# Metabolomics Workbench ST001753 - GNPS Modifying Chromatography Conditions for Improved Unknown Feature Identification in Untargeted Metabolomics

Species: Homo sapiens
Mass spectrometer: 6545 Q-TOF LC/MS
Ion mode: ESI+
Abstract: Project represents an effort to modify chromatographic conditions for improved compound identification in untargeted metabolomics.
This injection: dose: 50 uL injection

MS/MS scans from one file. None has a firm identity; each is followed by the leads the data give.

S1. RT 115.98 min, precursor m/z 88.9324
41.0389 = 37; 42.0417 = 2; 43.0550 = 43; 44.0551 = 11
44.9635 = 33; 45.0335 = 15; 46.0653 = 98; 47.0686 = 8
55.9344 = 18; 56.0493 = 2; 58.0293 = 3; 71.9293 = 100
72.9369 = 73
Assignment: Likely iron adduct ion: FeHO2+.

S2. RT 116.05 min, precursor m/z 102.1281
41.0390 = 12 C3H5+ (C3H11N lost); 43.0544 = 3; 44.0497 = 14 C2H6N+ (C4H10 lost); 46.0651 = 26 C2H8N+ (C4H8 lost)
55.9564 = 2; 57.0698 = 13 C4H9+ (C2H7N lost); 57.9343 = 3; 58.0654 = 100 C3H8N+ (C3H8 lost)
72.0809 = 17 C4H10N+ (C2H6 lost); 72.9367 = 4; 73.0884 = 3; 73.9373 = 4
73.9532 = 2; 74.0962 = 32 C4H12N+ (C2H4 lost); 102.1277 = 31 C6H16N+ precursor
Assignment: [M+H]+ of C6H15N, probably Triethylamine, CCN(CC)CC. Likely class: Organonitrogen compounds.
Structure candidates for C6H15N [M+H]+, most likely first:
  Triethylamine, CCN(CC)CC, p=0.80
  none of these, p=0.20

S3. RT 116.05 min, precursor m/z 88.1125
41.0389 = 33 C3H5+ (C2H9N lost); 43.0546 = 51 C3H7+ (C2H7N lost); 44.0499 = 11 C2H6N+ (C3H8 lost); 46.0654 = 100 C2H8N+ (C3H6 lost)
55.9337 = 3; 55.9580 = 6; 56.9642 = 2; 58.0663 = 3
71.9297 = 4; 88.1124 = 9 C5H14N+ precursor
Assignment: Likely formula C5H13N ([M+H]+, ion C5H14N+). Likely class: Organonitrogen compounds.
Structure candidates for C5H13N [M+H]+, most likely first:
  N-ethylpropan-1-amine, CCCNCC, p=0.16
  N,N-dimethylpropan-1-amine, CCCN(C)C, p=0.08
  N-ethylpropan-2-amine, CCNC(C)C, p=0.04
  methanidyl-methyl-propan-2-ylazanium, [CH2-][NH+](C)C(C)C, p=0.03
  none of these, p=0.69

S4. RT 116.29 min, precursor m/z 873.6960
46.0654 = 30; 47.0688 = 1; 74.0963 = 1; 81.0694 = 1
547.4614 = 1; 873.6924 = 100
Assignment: Composition C55H94NaO6+; not identified further. Another ion of the same compound would help confirm this.

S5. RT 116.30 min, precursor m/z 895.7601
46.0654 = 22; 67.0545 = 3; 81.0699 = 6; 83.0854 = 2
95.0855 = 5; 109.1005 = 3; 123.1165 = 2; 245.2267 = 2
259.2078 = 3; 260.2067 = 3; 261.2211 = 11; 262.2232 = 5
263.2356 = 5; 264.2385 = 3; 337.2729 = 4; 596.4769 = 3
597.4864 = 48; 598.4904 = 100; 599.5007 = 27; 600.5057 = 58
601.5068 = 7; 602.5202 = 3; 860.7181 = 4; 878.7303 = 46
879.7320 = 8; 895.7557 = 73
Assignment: Neutral losses: NH3 to 878.7303. Small ions: 81.0699 C6H9+, 46.0654 C2H8N+.

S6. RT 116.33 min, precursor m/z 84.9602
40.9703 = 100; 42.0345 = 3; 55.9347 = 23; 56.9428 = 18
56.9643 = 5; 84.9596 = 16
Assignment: Reads as inorganic or metal-containing ion.

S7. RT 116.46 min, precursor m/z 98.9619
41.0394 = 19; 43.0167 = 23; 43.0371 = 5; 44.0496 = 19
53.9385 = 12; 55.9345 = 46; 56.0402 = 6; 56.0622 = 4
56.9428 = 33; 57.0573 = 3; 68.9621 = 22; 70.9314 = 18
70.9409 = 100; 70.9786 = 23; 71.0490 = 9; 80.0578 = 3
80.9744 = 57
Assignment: Reads as inorganic or metal-containing ion.

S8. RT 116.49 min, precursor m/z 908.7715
43.0528 = 1; 46.0660 = 11; 109.1018 = 1 C8H13+; 119.9603 = 2
187.1440 = 1; 215.1373 = 2; 263.2314 = 2; 264.2722 = 1
283.0111 = 1; 523.4506 = 1 C36H59O2+; 532.4404 = 1; 575.4943 = 1
579.4366 = 1; 597.4837 = 3; 598.4797 = 1; 599.5006 = 1 C39H67O4+
631.5610 = 3; 632.5601 = 1 C40H74NO4+; 649.5066 = 2 C42H67NO4+•; 824.6725 = 1 C52H90NO6+ (C6H12 lost)
849.6780 = 1; 877.7263 = 1 C57H97O6+ (CH5N lost); 881.2938 = 2; 890.8123 = 1
891.6994 = 2; 892.3700 = 1; 892.7042 = 1; 908.7667 = 100 C58H102NO6+ precursor
Assignment: Best ion formula, uncertain: C58H102NO6+. Likely class: Glycerolipids.

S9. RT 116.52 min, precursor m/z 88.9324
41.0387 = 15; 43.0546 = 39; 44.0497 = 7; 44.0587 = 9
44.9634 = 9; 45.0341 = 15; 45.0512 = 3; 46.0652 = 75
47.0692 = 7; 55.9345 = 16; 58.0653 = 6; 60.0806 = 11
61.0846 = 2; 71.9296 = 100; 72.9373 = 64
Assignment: Likely iron adduct ion: FeHO2+.

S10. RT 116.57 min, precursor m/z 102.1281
41.0388 = 6 C3H5+ (C3H11N lost); 44.0498 = 10 C2H6N+ (C4H10 lost); 46.0654 = 39 C2H8N+ (C4H8 lost); 53.9394 = 2
57.0702 = 3; 58.0654 = 100 C3H8N+ (C3H8 lost); 69.9433 = 2; 72.0456 = 2
72.0812 = 20 C4H10N+ (C2H6 lost); 73.0870 = 2; 73.9365 = 5; 74.0966 = 41 C4H12N+ (C2H4 lost)
83.9301 = 4; 87.0684 = 2; 102.1279 = 29 C6H16N+ precursor
Assignment: [M+H]+ of C6H15N, probably Triethylamine, CCN(CC)CC. Likely class: Organonitrogen compounds.
Structure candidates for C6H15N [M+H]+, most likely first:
  Triethylamine, CCN(CC)CC, p=0.80
  none of these, p=0.20

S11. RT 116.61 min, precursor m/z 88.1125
41.0389 = 36 C3H5+ (C2H9N lost); 43.0546 = 62 C3H7+ (C2H7N lost); 44.0501 = 12 C2H6N+ (C3H8 lost); 46.0656 = 100 C2H8N+ (C3H6 lost)
55.9573 = 5; 58.0660 = 3; 59.9305 = 5; 60.0803 = 5 C3H10N+ (C2H4 lost)
88.1119 = 14 C5H14N+ precursor
Assignment: Likely formula C5H13N ([M+H]+, ion C5H14N+). Likely class: Organonitrogen compounds.
Structure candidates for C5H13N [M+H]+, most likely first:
  N-ethylpropan-1-amine, CCCNCC, p=0.16
  N,N-dimethylpropan-1-amine, CCCN(C)C, p=0.08
  N-ethylpropan-2-amine, CCNC(C)C, p=0.04
  methanidyl-methyl-propan-2-ylazanium, [CH2-][NH+](C)C(C)C, p=0.03
  none of these, p=0.69

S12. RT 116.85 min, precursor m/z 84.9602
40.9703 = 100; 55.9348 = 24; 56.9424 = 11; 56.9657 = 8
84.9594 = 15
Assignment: Reads as inorganic or metal-containing ion.

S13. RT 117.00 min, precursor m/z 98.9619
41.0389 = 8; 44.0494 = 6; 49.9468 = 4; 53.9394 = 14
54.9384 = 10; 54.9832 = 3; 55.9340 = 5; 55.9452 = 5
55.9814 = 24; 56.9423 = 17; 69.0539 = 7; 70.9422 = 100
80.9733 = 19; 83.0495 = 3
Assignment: Reads as inorganic or metal-containing ion.

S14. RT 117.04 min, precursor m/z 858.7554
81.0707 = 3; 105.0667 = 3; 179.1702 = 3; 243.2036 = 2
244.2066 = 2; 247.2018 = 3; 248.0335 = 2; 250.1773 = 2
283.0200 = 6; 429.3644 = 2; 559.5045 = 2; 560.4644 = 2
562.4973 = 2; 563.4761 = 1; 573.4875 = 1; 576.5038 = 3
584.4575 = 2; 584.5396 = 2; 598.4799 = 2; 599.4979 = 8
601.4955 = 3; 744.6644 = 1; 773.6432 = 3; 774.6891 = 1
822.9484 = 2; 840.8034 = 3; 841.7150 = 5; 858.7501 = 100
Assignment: Best ion formula, uncertain: C54H100NO6+.

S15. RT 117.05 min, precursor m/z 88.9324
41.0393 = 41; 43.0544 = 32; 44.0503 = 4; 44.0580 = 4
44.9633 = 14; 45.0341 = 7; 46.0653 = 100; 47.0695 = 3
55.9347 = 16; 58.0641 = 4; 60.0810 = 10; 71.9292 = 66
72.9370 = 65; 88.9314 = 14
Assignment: Likely iron adduct ion: FeHO2+.
